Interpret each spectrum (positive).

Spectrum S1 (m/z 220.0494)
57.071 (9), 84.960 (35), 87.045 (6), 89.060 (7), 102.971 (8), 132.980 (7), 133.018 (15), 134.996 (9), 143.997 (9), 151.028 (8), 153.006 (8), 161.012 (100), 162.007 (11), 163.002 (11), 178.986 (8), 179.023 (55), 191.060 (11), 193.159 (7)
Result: Probably not a sample metabolite as such: calcium adduct ion, CaC7H13N2O2Na+. (p = 0.53). Retention time: 405 s.

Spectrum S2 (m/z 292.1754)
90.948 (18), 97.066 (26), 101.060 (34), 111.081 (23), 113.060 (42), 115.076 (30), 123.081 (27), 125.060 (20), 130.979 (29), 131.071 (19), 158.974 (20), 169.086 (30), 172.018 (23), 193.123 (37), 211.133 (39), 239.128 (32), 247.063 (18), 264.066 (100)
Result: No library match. No confident formula. By mass alone: 131.071 C6H11O3+, 115.076 C6H11O2+, 113.060 C6H9O2+, 111.081 C7H11O+, 101.060 C5H9O2+, 97.066 C6H9O+. Retention time: 441 s.

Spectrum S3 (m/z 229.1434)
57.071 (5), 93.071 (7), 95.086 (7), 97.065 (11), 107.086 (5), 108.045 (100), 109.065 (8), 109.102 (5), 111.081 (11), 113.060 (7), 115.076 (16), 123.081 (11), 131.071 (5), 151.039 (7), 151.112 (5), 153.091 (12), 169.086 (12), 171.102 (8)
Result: Best ion formula, uncertain: C12H21O4+. The call may need more than this one scan. Retention time: 441 s.

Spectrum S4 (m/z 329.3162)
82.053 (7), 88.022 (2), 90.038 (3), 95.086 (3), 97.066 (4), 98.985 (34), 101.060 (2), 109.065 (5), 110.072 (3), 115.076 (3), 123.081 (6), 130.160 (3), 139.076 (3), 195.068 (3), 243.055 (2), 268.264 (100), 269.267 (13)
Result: [M+H]+ of C19H40N2O2; a weak lead is N,N-dimethyl-3-(tetradecanoylamino)propan-1-amine oxide, CCCCCCCCCCCCCC(=O)NCCC[N+](C)(C)[O-] or something close to it. (p = 0.66). Retention time: 486 s.
Possible structures for C19H40N2O2 [M+H]+ (probability): N,N-dimethyl-3-(tetradecanoylamino)propan-1-amine oxide, CCCCCCCCCCCCCC(=O)NCCC[N+](C)(C)[O-] (0.66); something else (0.34)
Fragment ions: m/z 268.264 C17H34NO+ (C2H7NO lost); m/z 123.081 C8H11O+; m/z 109.065 C7H9O+; m/z 97.066 C6H9O+

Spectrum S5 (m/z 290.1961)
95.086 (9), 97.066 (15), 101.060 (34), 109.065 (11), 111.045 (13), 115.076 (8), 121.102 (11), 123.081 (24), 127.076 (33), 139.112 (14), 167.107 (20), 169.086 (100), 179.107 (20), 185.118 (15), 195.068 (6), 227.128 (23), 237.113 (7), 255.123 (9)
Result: Best ion formula, uncertain: C14H28NO5+. (p = 0.55). Retention time: 487 s.
Fragment ions: m/z 227.128 C12H19O4+ (C2H9NO lost); m/z 185.118 C10H17O3+; m/z 179.107 C11H15O2+; m/z 139.112 C9H15O+; m/z 127.076 C7H11O2+; m/z 123.081 C8H11O+; m/z 121.102 C9H13+; m/z 115.076 C6H11O2+; m/z 111.045 C6H7O2+; m/z 109.065 C7H9O+; m/z 101.060 C5H9O2+; m/z 97.066 C6H9O+; m/z 95.086 C7H11+

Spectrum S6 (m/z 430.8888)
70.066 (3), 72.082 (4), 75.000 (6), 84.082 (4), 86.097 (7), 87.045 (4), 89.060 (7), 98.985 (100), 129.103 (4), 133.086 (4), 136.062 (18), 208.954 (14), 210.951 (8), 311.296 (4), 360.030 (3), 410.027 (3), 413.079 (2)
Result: Reads as inorganic or metal-containing ion. (p = 0.80). Retention time: 402 s.

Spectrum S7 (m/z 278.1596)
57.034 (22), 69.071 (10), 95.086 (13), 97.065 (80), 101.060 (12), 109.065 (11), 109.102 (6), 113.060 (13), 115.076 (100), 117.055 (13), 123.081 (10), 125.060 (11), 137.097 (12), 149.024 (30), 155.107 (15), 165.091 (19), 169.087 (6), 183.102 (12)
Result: C12H24NO6+; most likely C12H20O6 as [M+NH4]+. No structure assigned. (p = 0.88). Retention time: 485 s.
Fragment ions: m/z 183.102 C10H15O3+ (C2H9NO3 lost); m/z 169.087 C9H13O3+; m/z 165.091 C10H13O2+; m/z 155.107 C9H15O2+; m/z 149.024 C8H5O3+; m/z 137.097 C9H13O+; m/z 125.060 C7H9O2+; m/z 123.081 C8H11O+; m/z 117.055 C5H9O3+; m/z 115.076 C6H11O2+; m/z 113.060 C6H9O2+; m/z 109.102 C8H13+; m/z 109.065 C7H9O+; m/z 101.060 C5H9O2+; m/z 97.065 C6H9O+; m/z 95.086 C7H11+; m/z 69.071 C5H9+; m/z 57.034 C3H5O+

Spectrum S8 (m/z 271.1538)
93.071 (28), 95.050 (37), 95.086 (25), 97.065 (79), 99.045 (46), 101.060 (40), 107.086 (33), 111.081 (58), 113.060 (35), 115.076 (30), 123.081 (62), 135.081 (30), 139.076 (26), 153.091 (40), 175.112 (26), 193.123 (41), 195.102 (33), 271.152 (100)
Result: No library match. Candidate ion formulas, none certain: C14H23O5+, score 0.83. Assuming C14H23O5+: assigned ions: 195.102 C11H15O3+, 193.123 C12H17O2+, 175.112 C12H15O+, 153.091 C9H13O2+, 139.076 C8H11O2+, 135.081 C9H11O+, 123.081 C8H11O+, 115.076 C6H11O2+, 113.060 C6H9O2+, 111.081 C7H11O+, 107.086 C8H11+, 101.060 C5H9O2+, 99.045 C5H7O2+, 97.065 C6H9O+, 95.086 C7H11+, 95.050 C6H7O+, 93.071 C7H9+. Retention time: 533 s.

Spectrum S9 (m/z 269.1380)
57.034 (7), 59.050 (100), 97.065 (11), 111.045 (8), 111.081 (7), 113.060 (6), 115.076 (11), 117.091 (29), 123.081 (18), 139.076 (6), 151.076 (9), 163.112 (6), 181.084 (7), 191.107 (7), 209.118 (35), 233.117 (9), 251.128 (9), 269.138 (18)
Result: Best ion formula, uncertain: C14H21O5+. (p = 0.54). Retention time: 528 s.
Fragment ions: m/z 269.138 C14H21O5+ (precursor); m/z 251.128 C14H19O4+ (H2O lost); m/z 209.118 C12H17O3+ (C2H4O2 lost); m/z 191.107 C12H15O2+ (C2H6O3 lost); m/z 163.112 C11H15O+; m/z 151.076 C9H11O2+; m/z 139.076 C8H11O2+; m/z 123.081 C8H11O+; m/z 117.091 C6H13O2+; m/z 115.076 C6H11O2+; m/z 113.060 C6H9O2+; m/z 111.081 C7H11O+; m/z 111.045 C6H7O2+; m/z 97.065 C6H9O+; m/z 59.050 C3H7O+; m/z 57.034 C3H5O+

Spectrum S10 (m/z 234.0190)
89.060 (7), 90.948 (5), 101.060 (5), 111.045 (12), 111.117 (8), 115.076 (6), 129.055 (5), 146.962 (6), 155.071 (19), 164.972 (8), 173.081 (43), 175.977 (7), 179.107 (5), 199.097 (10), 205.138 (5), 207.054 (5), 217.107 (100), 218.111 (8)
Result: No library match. No confident formula. Retention time: 404 s.

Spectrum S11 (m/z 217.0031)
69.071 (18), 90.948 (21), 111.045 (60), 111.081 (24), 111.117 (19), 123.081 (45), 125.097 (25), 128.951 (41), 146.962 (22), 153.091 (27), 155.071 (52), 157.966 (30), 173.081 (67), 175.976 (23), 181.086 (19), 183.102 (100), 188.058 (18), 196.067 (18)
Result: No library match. No confident formula. Retention time: 488 s.

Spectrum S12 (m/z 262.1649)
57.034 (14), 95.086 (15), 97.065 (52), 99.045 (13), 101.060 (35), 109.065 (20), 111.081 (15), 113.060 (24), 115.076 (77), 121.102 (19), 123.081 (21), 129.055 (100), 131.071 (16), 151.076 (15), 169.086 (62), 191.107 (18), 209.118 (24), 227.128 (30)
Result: Best ion formula, uncertain: C12H24NO5+. (p = 0.57). Retention time: 445 s.
Fragment ions: m/z 227.128 C12H19O4+ (H2O + NH3 lost); m/z 209.118 C12H17O3+ (2 H2O + NH3 lost); m/z 191.107 C12H15O2+ (H9NO3 lost); m/z 169.086 C9H13O3+ (C3H11NO2 lost); m/z 151.076 C9H11O2+; m/z 131.071 C6H11O3+; m/z 129.055 C6H9O3+; m/z 123.081 C8H11O+; m/z 121.102 C9H13+; m/z 115.076 C6H11O2+; m/z 113.060 C6H9O2+; m/z 111.081 C7H11O+; m/z 109.065 C7H9O+; m/z 101.060 C5H9O2+; m/z 99.045 C5H7O2+; m/z 97.065 C6H9O+; m/z 95.086 C7H11+; m/z 57.034 C3H5O+

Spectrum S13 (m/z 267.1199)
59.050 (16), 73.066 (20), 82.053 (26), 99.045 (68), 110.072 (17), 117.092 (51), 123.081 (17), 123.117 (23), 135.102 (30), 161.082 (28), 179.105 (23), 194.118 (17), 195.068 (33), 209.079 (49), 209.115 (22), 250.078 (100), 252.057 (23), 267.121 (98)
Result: Best ion formula, uncertain: C12H20NaO5+. This ion alone may not settle the call. (p = 0.75). Retention time: 494 s.
Fragment ions: m/z 267.121 C12H20NaO5+ (precursor); m/z 209.115 C10H18NaO3+ (C2H2O2 lost); m/z 209.079 C9H14NaO4+ (C3H6O lost); m/z 179.105 C9H16NaO2+ (C3H4O3 lost); m/z 161.082 C7H13O4+; m/z 135.102 C6H15O3+; m/z 123.117 C9H15+; m/z 123.081 C8H11O+; m/z 117.092 C6H13O2+; m/z 99.045 C5H7O2+; m/z 73.066 C4H9O+; m/z 59.050 C3H7O+

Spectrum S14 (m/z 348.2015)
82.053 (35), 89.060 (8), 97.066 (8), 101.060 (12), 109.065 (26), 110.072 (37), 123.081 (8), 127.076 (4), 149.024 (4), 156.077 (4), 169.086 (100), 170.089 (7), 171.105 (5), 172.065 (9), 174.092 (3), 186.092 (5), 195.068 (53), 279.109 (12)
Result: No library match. No confident formula. By mass alone: 123.081 C8H11O+, 110.072 C5H8N3+, 101.060 C5H9O2+, 97.066 C6H9O+, 89.060 C4H9O2+. Retention time: 493 s.

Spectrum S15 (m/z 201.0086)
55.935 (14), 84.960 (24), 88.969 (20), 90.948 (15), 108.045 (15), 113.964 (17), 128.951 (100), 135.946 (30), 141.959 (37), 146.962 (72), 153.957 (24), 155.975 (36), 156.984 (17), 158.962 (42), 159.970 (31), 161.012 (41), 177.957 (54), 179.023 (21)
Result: Reads as inorganic or metal-containing ion. (p = 0.80). Retention time: 400 s.

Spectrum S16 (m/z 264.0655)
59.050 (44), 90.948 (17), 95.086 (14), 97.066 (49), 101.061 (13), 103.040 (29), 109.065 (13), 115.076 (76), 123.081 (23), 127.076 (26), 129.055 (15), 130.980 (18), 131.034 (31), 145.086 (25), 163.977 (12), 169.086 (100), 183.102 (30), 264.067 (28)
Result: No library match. No confident formula. By mass alone: 127.076 C7H11O2+, 123.081 C8H11O+, 115.076 C6H11O2+, 109.065 C7H9O+, 103.040 C4H7O3+, 101.061 C5H9O2+, 97.066 C6H9O+, 95.086 C7H11+, 59.050 C3H7O+. Retention time: 441 s.

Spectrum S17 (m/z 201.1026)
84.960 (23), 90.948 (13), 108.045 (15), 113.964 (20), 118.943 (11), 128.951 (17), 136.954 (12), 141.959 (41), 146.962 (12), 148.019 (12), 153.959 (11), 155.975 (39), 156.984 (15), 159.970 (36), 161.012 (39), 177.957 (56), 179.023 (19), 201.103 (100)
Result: Composition C12H13N2O+; not identified further. Much of the strong signal is not assigned to this ion. Retention time: 400 s.

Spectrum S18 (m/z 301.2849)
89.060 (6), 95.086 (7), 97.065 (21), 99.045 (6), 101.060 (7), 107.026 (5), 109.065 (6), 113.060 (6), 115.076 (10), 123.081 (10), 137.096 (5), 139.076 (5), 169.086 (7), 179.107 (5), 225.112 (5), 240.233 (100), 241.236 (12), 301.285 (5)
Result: Best ion formula, uncertain: C17H37N2O2+. (p = 0.57). Retention time: 531 s.
Possible structures for C17H36N2O2 [M+H]+ (probability): lauramidopropyl dimethylamine oxide, CCCCCCCCCCCC(=O)NCCC[N+](C)(C)[O-] (0.30); something else (0.70)
Fragment ions: m/z 301.285 C17H37N2O2+ (precursor); m/z 240.233 C15H30NO+ (C2H7NO lost); m/z 139.076 C8H11O2+; m/z 137.096 C9H13O+; m/z 123.081 C8H11O+; m/z 115.076 C6H11O2+; m/z 113.060 C6H9O2+; m/z 109.065 C7H9O+; m/z 101.060 C5H9O2+; m/z 99.045 C5H7O2+; m/z 97.065 C6H9O+; m/z 95.086 C7H11+

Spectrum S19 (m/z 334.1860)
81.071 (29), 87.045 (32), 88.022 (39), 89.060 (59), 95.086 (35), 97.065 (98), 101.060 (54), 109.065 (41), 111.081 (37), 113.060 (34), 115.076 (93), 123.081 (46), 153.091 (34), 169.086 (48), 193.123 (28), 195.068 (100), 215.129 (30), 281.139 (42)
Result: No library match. No confident formula. By mass alone: 123.081 C8H11O+, 115.076 C6H11O2+, 113.060 C6H9O2+, 111.081 C7H11O+, 109.065 C7H9O+, 101.060 C5H9O2+, 97.065 C6H9O+, 95.086 C7H11+, 89.060 C4H9O2+, 87.045 C4H7O2+, 81.071 C6H9+. Retention time: 486 s.

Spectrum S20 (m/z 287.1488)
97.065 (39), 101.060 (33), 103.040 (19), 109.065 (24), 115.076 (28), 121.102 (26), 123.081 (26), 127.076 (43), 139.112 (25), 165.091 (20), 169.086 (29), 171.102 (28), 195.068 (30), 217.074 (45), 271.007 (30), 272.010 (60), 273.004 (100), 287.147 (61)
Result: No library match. No confident formula. By mass alone: 127.076 C7H11O2+, 123.081 C8H11O+, 121.102 C9H13+, 115.076 C6H11O2+, 109.065 C7H9O+, 103.040 C4H7O3+, 101.060 C5H9O2+, 97.065 C6H9O+. Retention time: 485 s.

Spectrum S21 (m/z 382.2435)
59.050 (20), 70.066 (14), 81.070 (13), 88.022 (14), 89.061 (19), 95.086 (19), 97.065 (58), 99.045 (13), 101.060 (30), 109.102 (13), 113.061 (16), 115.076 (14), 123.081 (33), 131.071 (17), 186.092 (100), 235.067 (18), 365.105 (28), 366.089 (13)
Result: Best ion formula, uncertain: C17H36NO8+. (p = 0.72). Retention time: 449 s.
Fragment ions: m/z 186.092 C12H12NO+; m/z 131.071 C6H11O3+; m/z 123.081 C8H11O+; m/z 115.076 C6H11O2+; m/z 113.061 C6H9O2+; m/z 109.102 C8H13+; m/z 101.060 C5H9O2+; m/z 99.045 C5H7O2+; m/z 97.065 C6H9O+; m/z 95.086 C7H11+; m/z 89.061 C4H9O2+; m/z 81.070 C6H9+; m/z 59.050 C3H7O+

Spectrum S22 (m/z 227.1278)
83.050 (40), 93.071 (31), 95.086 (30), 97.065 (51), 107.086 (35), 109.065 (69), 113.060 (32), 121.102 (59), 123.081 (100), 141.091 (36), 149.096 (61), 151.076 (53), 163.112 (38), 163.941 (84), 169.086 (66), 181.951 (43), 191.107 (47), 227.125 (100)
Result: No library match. No confident formula. Losses from the precursor: 2 H2O to 191.107, CH2O2 + H2O to 163.112, C5H8O4 to 95.086. By mass alone: 123.081 C8H11O+, 121.102 C9H13+, 113.060 C6H9O2+, 109.065 C7H9O+, 107.086 C8H11+, 97.065 C6H9O+, 95.086 C7H11+, 93.071 C7H9+, 83.050 C5H7O+. Retention time: 444 s.

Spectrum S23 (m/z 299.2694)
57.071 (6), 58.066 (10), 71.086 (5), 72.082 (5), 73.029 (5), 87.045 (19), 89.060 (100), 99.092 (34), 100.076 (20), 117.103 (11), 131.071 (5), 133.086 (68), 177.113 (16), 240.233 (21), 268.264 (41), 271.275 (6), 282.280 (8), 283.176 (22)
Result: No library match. No confident formula. By mass alone: 117.103 C5H13N2O+, 100.076 C5H10NO+, 99.092 C5H11N2+, 89.060 C4H9O2+, 87.045 C4H7O2+, 73.029 C3H5O2+, 71.086 C5H11+, 58.066 C3H8N+, 57.071 C4H9+. Retention time: 405 s.

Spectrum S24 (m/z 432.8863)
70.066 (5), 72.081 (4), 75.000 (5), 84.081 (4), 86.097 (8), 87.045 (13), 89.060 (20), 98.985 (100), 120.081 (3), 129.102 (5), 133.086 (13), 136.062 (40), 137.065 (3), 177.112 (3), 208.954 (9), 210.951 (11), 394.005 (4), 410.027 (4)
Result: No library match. No confident formula. By mass alone: 133.086 C6H13O3+, 89.060 C4H9O2+, 87.045 C4H7O2+, 86.097 C5H12N+, 70.066 C4H8N+. Retention time: 403 s.

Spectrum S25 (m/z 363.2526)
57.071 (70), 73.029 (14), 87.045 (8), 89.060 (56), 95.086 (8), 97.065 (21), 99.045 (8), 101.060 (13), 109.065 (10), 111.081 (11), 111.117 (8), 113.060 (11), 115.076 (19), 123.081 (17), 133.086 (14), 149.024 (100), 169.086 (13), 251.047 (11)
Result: Best ion formula, uncertain: C22H35O4+. (p = 0.54). Retention time: 483 s.
Fragment ions: m/z 169.086 C9H13O3+; m/z 149.024 C8H5O3+; m/z 123.081 C8H11O+; m/z 115.076 C6H11O2+; m/z 113.060 C6H9O2+; m/z 111.117 C8H15+; m/z 111.081 C7H11O+; m/z 109.065 C7H9O+; m/z 101.060 C5H9O2+; m/z 99.045 C5H7O2+; m/z 97.065 C6H9O+; m/z 95.086 C7H11+; m/z 87.045 C4H7O2+; m/z 73.029 C3H5O2+; m/z 57.071 C4H9+

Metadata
Source given for the study: environmental samples
Study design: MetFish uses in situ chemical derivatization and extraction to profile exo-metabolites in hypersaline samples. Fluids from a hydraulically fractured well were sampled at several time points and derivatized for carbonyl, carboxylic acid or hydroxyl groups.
Method: amino acid targeted analysis
Material: fracking fluid
Project: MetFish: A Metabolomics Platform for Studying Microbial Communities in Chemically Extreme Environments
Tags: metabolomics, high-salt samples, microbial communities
